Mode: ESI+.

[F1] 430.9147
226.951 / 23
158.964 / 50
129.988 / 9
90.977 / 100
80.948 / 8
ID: Probably not a sample metabolite as such: salt cluster ion, C6H6O12Na7+. Estimated probability 0.84. Observed at 368 s.

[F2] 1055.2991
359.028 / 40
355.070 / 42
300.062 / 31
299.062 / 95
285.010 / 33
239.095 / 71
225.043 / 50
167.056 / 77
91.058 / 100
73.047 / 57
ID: Likely siloxane background ion. Estimated probability 0.95. Observed at 368 s.

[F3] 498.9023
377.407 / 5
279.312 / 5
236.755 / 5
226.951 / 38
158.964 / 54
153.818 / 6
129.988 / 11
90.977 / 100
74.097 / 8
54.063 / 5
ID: Probably not a sample metabolite as such: salt cluster ion, C7H3O10F6Na6+. Estimated probability 0.96. Observed at 369 s.

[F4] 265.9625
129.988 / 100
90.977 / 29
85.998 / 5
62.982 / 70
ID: Likely inorganic or metal-containing ion. Estimated probability 0.80. Observed at 369 s.

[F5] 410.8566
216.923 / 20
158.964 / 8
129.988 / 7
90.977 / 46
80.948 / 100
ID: Likely inorganic or metal-containing ion. Estimated probability 0.80. Observed at 369 s.

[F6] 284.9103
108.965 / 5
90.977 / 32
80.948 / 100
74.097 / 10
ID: Probably not a sample metabolite as such: salt cluster ion, C3H3O6ClNa5+. Estimated probability 0.95. Observed at 370 s.

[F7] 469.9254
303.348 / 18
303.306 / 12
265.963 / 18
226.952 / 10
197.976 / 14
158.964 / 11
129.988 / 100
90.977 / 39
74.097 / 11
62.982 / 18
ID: Likely inorganic or metal-containing ion. Estimated probability 0.80. Observed at 370 s.

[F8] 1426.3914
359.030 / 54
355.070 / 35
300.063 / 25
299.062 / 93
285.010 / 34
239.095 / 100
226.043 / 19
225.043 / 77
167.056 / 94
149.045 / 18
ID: Likely siloxane background ion. Estimated probability 0.95. Observed at 373 s.

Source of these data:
Sample metadata: run type: pooled QC
Project: ChemProp2-Xenobiotic Metabolism
Tags: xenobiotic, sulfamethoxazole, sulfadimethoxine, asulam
